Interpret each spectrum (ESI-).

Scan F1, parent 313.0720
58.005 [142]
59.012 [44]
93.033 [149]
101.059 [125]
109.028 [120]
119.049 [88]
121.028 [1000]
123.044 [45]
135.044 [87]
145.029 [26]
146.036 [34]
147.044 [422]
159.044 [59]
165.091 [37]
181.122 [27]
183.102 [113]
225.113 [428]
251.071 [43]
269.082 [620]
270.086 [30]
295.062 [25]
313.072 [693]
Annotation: Likely formula C17H14O6 ([M-H]-, ion C17H13O6-). Collision energy 27.5.

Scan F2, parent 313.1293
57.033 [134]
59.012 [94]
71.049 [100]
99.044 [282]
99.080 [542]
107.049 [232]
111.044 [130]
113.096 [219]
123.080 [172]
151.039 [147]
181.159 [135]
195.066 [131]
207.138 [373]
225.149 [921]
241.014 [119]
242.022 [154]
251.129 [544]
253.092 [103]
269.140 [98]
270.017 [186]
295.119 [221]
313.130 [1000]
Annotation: Likely formula C15H22O7 ([M-H]-, ion C15H21O7-). Collision energy 27.5.

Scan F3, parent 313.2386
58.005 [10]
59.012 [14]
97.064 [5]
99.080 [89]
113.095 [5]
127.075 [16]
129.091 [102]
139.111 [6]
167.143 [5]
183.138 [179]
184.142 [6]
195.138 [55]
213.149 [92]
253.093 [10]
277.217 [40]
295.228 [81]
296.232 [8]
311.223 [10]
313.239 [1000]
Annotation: Tentative composition C18H33O4-. The call may need more than this one scan. Collision energy 27.5.

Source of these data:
Organism listed for the study: Ginkgo biloba
Mass spectrometer: Q Exactive
Project: Reference metabolome of Ginkgo biloba, several tissues, redundant spectra removed
